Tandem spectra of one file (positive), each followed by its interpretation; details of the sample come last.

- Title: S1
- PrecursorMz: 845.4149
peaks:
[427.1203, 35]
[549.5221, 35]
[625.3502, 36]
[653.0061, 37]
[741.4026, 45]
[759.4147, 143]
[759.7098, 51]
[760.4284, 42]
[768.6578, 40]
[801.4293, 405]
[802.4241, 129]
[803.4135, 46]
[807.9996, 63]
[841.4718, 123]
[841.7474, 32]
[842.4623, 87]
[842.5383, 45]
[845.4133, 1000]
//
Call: Mass differences fit CO2 to 801.4293, C3H2O3 to 759.4147. tR 279 s.

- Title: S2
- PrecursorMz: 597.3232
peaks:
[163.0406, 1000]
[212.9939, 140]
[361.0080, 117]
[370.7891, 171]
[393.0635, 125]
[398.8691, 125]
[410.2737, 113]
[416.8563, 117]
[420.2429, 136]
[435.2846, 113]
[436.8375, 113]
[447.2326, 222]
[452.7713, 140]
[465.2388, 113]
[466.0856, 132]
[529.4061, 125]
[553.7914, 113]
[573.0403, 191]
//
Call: Best ion formula, uncertain: C38H45O6+. A better scan would help confirm this. Some main peaks are unassigned, so the spectrum may be mixed. tR 497 s.

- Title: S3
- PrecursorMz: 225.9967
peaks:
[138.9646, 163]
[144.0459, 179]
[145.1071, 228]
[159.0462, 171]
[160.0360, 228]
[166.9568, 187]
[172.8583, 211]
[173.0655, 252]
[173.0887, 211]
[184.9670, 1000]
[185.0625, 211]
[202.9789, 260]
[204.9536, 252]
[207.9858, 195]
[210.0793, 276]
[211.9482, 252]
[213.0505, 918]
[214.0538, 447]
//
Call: Mass differences fit H2O to 207.9858. tR 257 s.

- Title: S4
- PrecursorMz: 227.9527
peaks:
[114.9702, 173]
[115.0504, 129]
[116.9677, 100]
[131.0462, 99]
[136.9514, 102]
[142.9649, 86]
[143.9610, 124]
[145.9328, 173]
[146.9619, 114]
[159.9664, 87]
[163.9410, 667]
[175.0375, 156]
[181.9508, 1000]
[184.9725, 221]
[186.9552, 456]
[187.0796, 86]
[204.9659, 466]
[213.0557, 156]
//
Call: Unassigned. tR 900 s.

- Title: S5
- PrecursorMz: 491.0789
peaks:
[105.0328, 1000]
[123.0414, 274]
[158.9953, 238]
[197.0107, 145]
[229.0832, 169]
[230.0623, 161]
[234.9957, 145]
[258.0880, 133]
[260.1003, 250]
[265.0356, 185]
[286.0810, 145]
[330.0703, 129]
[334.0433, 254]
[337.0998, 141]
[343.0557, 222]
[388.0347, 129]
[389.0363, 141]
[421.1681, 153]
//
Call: Tentative formulas, best first: C18H23N2O10S2+ (96% of fragment height). tR 71 s.

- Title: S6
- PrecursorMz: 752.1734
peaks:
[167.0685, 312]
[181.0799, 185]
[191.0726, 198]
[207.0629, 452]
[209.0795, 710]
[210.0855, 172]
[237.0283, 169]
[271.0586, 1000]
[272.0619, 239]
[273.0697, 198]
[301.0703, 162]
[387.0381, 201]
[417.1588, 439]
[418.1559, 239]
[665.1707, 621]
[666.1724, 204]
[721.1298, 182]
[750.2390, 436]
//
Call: Mass differences fit CH5N to 721.1298. tR 192 s.

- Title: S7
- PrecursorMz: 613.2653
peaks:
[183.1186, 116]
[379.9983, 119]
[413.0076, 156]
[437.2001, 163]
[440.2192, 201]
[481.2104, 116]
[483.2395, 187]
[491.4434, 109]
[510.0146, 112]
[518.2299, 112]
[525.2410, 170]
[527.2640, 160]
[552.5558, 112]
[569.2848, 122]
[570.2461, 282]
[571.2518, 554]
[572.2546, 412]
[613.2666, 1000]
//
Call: Mass differences fit C2H2O to 571.2518, C3H2O3 to 527.2640. tR 551 s.

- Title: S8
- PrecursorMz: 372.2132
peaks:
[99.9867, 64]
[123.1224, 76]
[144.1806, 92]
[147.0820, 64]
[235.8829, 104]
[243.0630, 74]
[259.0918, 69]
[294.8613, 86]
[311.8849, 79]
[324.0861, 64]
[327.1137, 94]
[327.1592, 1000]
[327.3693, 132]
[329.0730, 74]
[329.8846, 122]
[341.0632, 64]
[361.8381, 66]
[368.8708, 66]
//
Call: Best ion formula, uncertain: C22H30NO4+. A better scan would help confirm this. (p = 0.74). tR 479 s.
Peaks:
243.0630 C14H11O4+
327.1592 C20H23O4+

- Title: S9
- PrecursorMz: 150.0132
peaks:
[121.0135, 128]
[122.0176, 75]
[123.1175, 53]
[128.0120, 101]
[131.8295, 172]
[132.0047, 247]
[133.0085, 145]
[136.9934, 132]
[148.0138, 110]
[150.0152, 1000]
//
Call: Mass differences fit CO to 122.0176. tR 335 s.

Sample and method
Species: Citrus sinensis
Acquired on: maXis 4G
Study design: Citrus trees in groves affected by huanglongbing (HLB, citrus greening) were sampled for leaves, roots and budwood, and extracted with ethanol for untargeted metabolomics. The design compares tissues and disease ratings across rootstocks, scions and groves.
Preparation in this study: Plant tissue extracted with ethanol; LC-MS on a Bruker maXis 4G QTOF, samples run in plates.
Hlb disease rating: 4.5
Genotype: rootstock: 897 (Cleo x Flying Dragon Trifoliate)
Material: Leaf
Health: Sick
Strain: Ruby Red
Project: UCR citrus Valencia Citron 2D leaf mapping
